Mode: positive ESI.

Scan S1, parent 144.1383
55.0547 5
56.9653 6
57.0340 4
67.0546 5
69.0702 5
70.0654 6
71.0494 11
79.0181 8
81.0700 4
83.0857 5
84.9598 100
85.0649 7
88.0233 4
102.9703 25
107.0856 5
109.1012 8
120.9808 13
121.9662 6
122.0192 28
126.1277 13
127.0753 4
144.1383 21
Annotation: C8H18NO+; most likely C8H17NO as [M+H]+. No structure assigned. Much of the strong signal is not assigned to this ion. Elutes at 1.4 min.

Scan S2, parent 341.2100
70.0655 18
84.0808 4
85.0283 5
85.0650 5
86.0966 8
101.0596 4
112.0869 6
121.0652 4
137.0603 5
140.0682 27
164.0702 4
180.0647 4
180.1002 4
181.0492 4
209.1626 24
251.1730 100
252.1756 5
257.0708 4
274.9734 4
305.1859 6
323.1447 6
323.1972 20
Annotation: By mass alone: 86.0966 C5H12N+, 70.0655 C4H8N+. Possible markers: 70.0655 (proline immonium). Formula: undetermined. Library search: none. Elutes at 1.4 min.

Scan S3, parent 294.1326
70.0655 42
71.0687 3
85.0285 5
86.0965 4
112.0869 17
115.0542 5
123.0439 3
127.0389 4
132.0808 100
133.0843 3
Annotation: C15H20NO5+; most likely C15H19NO5 as [M+H]+. No structure assigned. Elutes at 1.4 min.
Peak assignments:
- m/z 132.0808 C9H10N+
- m/z 115.0542 C9H7+
- m/z 86.0965 C5H12N+
- m/z 85.0285 C4H5O2+
- m/z 70.0655 C4H8N+

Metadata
Sample origin: Homo sapiens
MS platform: Q Exactive
Study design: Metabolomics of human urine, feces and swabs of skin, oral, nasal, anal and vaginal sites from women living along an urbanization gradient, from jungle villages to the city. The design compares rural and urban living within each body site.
Clinical group: healthy
Material: feces
Extract: ethanol-water (9:1)
Method: C18 positive ESI, Q Exactive
Dataset: Amerindians UrbanizationGradient
Tags: feces, urine, skin, urban
